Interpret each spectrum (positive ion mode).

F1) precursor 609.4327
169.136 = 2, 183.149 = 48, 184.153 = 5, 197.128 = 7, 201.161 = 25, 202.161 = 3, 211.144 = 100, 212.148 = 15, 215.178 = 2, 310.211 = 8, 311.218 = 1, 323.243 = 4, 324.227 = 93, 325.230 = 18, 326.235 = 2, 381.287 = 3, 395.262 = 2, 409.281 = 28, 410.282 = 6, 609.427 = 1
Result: Likely formula C31H56N6O6 ([M+H]+, ion C31H57N6O6+). Retention time: 5.9 min.
Peaks: 183.149 C10H19N2O+ | 201.161 C10H21N2O2+ | 211.144 C11H19N2O2+ | 409.281 C21H37N4O4+ | 609.427 precursor
Structure candidates for C31H56N6O6 [M+H]+, most likely first: CCC(C)C(NC(=O)C1CCCN1)C(=O)NC(CC(C)C)C(=O)NC(C)(C)C(=O)N1CCCC1C(=O)NC(CO)C(C)C (0.13) | something else (0.87)

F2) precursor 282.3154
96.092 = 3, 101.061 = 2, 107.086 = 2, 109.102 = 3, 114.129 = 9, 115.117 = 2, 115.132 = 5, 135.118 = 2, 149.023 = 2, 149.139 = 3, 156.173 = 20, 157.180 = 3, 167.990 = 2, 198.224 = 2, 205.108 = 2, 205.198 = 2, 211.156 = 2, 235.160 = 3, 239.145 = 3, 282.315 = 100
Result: Tentative composition C19H40N+. A better scan would help confirm this. Retention time: 6.0 min.

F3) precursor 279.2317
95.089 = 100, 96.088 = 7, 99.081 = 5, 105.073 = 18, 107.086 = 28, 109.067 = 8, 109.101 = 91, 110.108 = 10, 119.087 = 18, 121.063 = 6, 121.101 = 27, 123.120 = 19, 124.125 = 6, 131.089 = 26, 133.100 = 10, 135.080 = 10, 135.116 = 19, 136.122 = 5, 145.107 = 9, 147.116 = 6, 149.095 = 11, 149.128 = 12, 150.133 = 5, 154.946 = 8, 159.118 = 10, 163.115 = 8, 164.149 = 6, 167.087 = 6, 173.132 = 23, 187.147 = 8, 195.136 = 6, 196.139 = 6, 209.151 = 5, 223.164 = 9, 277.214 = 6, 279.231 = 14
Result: Composition C18H31O2+; not identified further. A better scan would help confirm this. Retention time: 6.0 min.

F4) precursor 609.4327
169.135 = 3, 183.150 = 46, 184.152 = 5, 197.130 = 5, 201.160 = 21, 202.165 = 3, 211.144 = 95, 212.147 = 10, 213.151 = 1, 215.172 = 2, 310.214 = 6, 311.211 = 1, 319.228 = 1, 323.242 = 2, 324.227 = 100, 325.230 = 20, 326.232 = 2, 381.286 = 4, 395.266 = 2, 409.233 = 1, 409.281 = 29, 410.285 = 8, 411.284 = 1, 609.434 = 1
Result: Likely formula C31H56N6O6 ([M+H]+, ion C31H57N6O6+). Retention time: 6.0 min.
Peaks: 183.150 C10H19N2O+ | 201.160 C10H21N2O2+ | 211.144 C11H19N2O2+ | 310.214 C16H28N3O3+ | 409.281 C21H37N4O4+ | 609.434 precursor
Structure candidates for C31H56N6O6 [M+H]+, most likely first: CCC(C)C(NC(=O)C1CCCN1)C(=O)NC(CC(C)C)C(=O)NC(C)(C)C(=O)N1CCCC1C(=O)NC(CO)C(C)C (0.13) | something else (0.87)

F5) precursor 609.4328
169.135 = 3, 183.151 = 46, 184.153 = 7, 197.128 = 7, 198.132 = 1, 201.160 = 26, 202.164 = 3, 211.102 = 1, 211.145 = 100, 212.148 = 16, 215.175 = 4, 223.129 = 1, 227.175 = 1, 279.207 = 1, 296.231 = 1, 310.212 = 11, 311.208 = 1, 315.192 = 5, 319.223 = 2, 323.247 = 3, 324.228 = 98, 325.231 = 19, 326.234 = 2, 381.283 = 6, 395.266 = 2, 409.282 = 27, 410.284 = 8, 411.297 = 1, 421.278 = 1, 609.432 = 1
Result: Likely formula C31H56N6O6 ([M+H]+, ion C31H57N6O6+). Retention time: 6.1 min.
Peaks: 197.128 C10H17N2O2+ | 201.160 C10H21N2O2+ | 211.145 C11H19N2O2+ | 215.175 C11H23N2O2+ | 310.212 C16H28N3O3+ | 324.228 C17H30N3O3+ | 381.283 C15H37N6O5+ | 409.282 C21H37N4O4+ | 609.432 precursor
Structure candidates for C31H56N6O6 [M+H]+, most likely first: CCC(C)C(NC(=O)C1CCCN1)C(=O)NC(CC(C)C)C(=O)NC(C)(C)C(=O)N1CCCC1C(=O)NC(CO)C(C)C (0.13) | something else (0.87)

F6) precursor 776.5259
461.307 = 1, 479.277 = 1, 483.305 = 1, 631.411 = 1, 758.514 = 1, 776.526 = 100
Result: Tentative composition C38H71N7NaO8+. A better scan would help confirm this. Retention time: 6.1 min.
Peaks: 479.277 C25H39N2O7+ | 758.514 C38H69N7NaO7+ (H2O lost) | 776.526 precursor
Structure candidates for C38H71N7O8 [M+Na]+, most likely first: CCCCCCCC(=O)NCC(=O)NC(C)C(=O)NC(CC(C)C)C(=O)NC(C)(C)C(=O)NC(C)C(=O)NC(C(=O)NC(CO)CC(C)C)C(C)CC (0.19) | CCCCCCCC(=O)NCC(=O)NC(C)C(=O)NC(CC(C)C)C(=O)NC(C)(C)C(=O)NC(C)C(=O)NC(CC(C)C)C(=O)NC(CO)CC(C)C (0.06) | something else (0.75)

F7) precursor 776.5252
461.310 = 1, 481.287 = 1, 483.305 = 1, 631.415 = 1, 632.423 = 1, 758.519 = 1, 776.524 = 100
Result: Tentative composition C38H71N7NaO8+. A better scan would help confirm this. Retention time: 6.1 min.
Peaks: 631.415 C31H56N6NaO6+ | 632.423 C33H59N3NaO7+ | 758.519 C38H69N7NaO7+ (H2O lost) | 776.524 precursor
Structure candidates for C38H71N7O8 [M+Na]+, most likely first: CCCCCCCC(=O)NCC(=O)NC(C)C(=O)NC(CC(C)C)C(=O)NC(C)(C)C(=O)NC(C)C(=O)NC(C(=O)NC(CO)CC(C)C)C(C)CC (0.19) | CCCCCCCC(=O)NCC(=O)NC(C)C(=O)NC(CC(C)C)C(=O)NC(C)(C)C(=O)NC(C)C(=O)NC(CC(C)C)C(=O)NC(CO)CC(C)C (0.06) | something else (0.75)

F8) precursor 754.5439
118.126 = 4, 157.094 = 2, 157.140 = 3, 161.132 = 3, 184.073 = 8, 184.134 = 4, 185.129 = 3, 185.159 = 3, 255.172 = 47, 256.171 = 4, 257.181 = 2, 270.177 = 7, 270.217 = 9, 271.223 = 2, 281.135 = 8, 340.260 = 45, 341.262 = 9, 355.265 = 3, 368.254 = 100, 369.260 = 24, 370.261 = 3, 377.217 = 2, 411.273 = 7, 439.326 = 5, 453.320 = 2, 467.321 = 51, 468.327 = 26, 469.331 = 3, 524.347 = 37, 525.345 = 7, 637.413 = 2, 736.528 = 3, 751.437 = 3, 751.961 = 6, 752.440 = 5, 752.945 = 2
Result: Tentatively Hypocrin NPDG C, CCCCCCCC(=O)NC(C)(C)C(=O)NCC(=O)NC(CC(C)C)C(=O)NC(C)(C)C(=O)NCC(=O)NC(C(=O)NC(CO)CC(C)C)C(C)CC or a related isomer (C38H71N7O8, [M+H]+). Class: Polypeptides. Retention time: 6.1 min.
Peaks: 184.134 C10H18NO2+ | 255.172 C13H23N2O3+ | 270.177 C8H24N5O5+ | 340.260 C18H34N3O3+ | 467.321 C19H43N6O7+ | 468.327 C21H46N3O8+ | 524.347 C26H46N5O6+ | 525.345 C29H49O8+

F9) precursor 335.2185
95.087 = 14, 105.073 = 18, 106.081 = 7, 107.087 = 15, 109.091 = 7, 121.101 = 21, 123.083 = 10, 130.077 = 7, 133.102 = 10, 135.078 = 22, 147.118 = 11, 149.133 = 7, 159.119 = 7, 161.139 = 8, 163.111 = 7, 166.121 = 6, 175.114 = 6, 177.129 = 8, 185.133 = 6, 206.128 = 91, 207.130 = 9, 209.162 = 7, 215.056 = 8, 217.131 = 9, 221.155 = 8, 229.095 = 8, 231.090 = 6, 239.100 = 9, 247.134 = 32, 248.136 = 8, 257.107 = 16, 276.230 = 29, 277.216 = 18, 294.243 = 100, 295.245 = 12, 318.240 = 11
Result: Tentative composition C18H32NaO4+. A better scan would help confirm this. Much of the strong signal is not assigned to this ion. Retention time: 6.1 min.

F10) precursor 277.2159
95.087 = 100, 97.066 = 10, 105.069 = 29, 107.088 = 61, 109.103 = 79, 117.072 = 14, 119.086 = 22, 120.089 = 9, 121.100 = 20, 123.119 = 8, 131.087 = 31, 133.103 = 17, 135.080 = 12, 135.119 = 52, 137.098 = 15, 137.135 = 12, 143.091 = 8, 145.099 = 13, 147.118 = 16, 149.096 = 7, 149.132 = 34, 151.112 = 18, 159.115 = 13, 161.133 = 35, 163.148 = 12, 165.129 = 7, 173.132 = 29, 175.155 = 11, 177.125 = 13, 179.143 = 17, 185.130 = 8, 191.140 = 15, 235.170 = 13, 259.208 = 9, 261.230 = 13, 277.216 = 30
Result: Composition C18H29O2+; not identified further. A better scan would help confirm this. Much of the strong signal is not assigned to this ion. Retention time: 6.2 min.

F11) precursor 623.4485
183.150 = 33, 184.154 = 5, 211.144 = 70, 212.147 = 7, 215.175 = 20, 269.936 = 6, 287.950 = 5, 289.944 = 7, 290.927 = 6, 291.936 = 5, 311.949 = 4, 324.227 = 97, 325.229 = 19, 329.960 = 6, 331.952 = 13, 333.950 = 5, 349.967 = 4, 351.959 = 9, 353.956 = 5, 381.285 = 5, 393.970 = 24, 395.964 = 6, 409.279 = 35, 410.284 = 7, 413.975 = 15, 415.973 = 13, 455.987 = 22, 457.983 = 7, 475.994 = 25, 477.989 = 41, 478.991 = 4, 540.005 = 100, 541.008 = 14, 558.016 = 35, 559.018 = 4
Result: Tentative composition C32H59N6O6+. Retention time: 6.2 min.

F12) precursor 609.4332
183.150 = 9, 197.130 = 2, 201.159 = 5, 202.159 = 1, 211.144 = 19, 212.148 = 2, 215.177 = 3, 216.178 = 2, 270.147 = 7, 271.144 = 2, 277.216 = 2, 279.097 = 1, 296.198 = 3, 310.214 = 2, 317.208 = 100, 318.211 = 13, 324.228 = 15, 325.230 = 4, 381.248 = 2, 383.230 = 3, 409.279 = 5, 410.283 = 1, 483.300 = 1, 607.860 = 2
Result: Likely formula C31H56N6O6 ([M+H]+, ion C31H57N6O6+). A better scan would help confirm this. Retention time: 6.3 min.
Peaks: 183.150 C10H19N2O+ | 201.159 C10H21N2O2+ | 211.144 C11H19N2O2+ | 409.279 C16H37N6O6+

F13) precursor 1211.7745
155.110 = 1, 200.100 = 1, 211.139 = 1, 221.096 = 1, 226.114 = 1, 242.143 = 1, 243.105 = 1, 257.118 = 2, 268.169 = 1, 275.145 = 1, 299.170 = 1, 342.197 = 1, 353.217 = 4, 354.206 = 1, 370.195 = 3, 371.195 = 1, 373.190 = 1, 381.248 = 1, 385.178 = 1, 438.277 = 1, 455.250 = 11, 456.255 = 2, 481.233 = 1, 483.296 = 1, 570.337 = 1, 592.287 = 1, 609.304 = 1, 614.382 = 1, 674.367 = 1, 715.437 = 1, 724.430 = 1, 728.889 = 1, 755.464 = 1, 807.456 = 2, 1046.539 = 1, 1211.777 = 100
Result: Tentatively Trichorozin-IV, CCC(C)C(NC(=O)C(CCC(N)=O)NC(=O)C(C)(C)NC(C)=O)C(=O)NC(CC(C)C)C(=O)NC(C)(C)C(=O)N1CCCC1C(=O)NC(C(=O)NC(CC(C)C)C(=O)NC(C)(C)C(=O)N1CCCC1C(=O)NC(CO)CC(C)C)C(C)CC or a related isomer (C59H104N12O13, [M+Na]+). This ion alone may not settle the call. Retention time: 6.4 min.
Peaks: 221.096 C16H13O+ | 257.118 C16H17O3+ | 1211.777 precursor

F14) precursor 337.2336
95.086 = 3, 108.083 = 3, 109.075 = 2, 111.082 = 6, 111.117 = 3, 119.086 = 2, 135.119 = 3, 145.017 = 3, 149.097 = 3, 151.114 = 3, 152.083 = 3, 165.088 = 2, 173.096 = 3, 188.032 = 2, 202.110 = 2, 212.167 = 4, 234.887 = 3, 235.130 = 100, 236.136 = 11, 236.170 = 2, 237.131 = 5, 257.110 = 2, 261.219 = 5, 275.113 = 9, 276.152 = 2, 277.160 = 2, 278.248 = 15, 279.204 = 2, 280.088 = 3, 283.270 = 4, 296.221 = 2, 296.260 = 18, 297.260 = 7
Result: [M+Na]+ of C18H34O4; best candidate, uncertain: Dibutyl sebacate, CCCCOC(=O)CCCCCCCCC(=O)OCCCC. Retention time: 6.4 min.
Peaks: 235.130 C12H20NaO3+ | 261.219 C16H30NaO+ (C2H4O3 lost)
Structure candidates for C18H34O4 [M+Na]+, most likely first: Dibutyl sebacate, CCCCOC(=O)CCCCCCCCC(=O)OCCCC (0.58) | something else (0.42)

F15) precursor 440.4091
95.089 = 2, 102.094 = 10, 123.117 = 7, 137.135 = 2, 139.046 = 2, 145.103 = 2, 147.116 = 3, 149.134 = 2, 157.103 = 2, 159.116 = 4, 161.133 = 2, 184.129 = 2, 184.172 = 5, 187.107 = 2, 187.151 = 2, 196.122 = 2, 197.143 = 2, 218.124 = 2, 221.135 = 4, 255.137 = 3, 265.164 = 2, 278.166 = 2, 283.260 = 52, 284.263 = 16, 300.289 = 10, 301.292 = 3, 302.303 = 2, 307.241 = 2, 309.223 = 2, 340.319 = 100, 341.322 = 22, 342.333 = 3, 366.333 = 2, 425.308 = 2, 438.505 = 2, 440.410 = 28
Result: Composition C27H54NO3+; not identified further. A better scan would help confirm this. Retention time: 6.7 min.

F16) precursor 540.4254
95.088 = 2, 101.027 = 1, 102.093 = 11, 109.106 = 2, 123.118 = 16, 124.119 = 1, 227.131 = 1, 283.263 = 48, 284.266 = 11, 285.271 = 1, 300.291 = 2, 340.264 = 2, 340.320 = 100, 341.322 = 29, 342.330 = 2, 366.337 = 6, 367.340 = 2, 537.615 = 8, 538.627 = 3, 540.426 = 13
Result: Likely formula C31H57NO6 ([M+H]+, ion C31H58NO6+). Class: Fatty Acyls. Retention time: 6.8 min.
Peaks: 123.118 C9H15+ | 283.263 C18H35O2+ | 340.320 C21H42NO2+ | 366.337 C23H44NO2+ | 540.426 precursor
Structure candidates for C31H57NO6 [M+H]+, most likely first: CCCCCCCCCCCCCCCC(=O)OCCN1C(C)(C)CC(OC(=O)CCC(=O)O)CC1(C)C (in silico) (0.23) | something else (0.77)

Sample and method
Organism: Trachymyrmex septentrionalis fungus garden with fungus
Instrument: maXis
Study design: Fungus gardens of the ant Trachymyrmex septentrionalis colonized with the fungal strain JKS1884 were deconstructed into many sub-samples and extracted for metabolomics. The design maps chemistry across fungus garden pieces, with ants, blanks and standards as controls.
Strain: JKS1884
Extract: dichloromethane-methanol 2:1
Method: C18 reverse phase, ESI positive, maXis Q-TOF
Material: fungus garden
Data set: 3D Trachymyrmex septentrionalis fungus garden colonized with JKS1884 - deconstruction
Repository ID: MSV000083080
